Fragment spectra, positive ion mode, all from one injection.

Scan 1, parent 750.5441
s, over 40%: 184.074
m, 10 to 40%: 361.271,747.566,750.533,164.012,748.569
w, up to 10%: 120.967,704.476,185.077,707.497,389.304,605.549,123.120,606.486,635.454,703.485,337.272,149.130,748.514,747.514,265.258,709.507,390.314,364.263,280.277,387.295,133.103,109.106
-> Best ion formula, uncertain: C43H77NO7P+. tR 12.8 min.
Fragment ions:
  120.967 = C2H2O4P+
  184.074 = C5H15NO4P+
  337.272 = C21H37O3+
  361.271 = C23H37O3+
  389.304 = C25H41O3+
  605.549 = C39H73O4+
  635.454 = C41H64O3P+
  707.497 = C41H72O7P+ (loss of C2H5N)
  750.533 = precursor

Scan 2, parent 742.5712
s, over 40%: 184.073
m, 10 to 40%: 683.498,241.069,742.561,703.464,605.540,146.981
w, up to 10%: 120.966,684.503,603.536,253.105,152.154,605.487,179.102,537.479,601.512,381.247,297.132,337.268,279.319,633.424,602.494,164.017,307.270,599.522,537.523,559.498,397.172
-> Likely the lipid PC O-34:3 (C42H80NO7P, [M+H]+). tR 12.8 min.
Fragment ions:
  184.073 = C5H15NO4P+
  537.523 = C35H69O3+
  603.536 = C39H71O4+
  683.498 = C39H72O7P+ (loss of C3H9N)

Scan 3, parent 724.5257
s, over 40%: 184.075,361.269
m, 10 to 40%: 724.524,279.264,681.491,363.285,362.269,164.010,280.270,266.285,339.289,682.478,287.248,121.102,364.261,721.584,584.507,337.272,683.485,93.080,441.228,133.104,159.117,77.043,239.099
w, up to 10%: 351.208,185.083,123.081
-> Best ion formula, uncertain: C41H75NO7P+. Class: Glycerophospholipids. tR 12.9 min.
Fragment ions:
  121.102 = C9H13+
  123.081 = C8H11O+
  159.117 = C12H15+
  164.010 = C4H7NO4P+
  184.075 = C12H10NO+
  266.285 = C18H36N+
  337.272 = C21H37O3+
  339.289 = C21H39O3+
  362.269 = C22H36NO3+
  682.478 = C38H69NO7P+ (loss of C3H6)
  724.524 = precursor

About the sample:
Organism: Homo sapiens
MS platform: maXis
Sample: clinical group: cystic fibrosis; method: Bruker maXis Impact II, C18 reversed-phase LC-MS/MS; extract: ethyl acetate and methanol; material: sputum
Dataset: Longitudinal CF Sputum Samples
Tags: Cystic Fibrosis
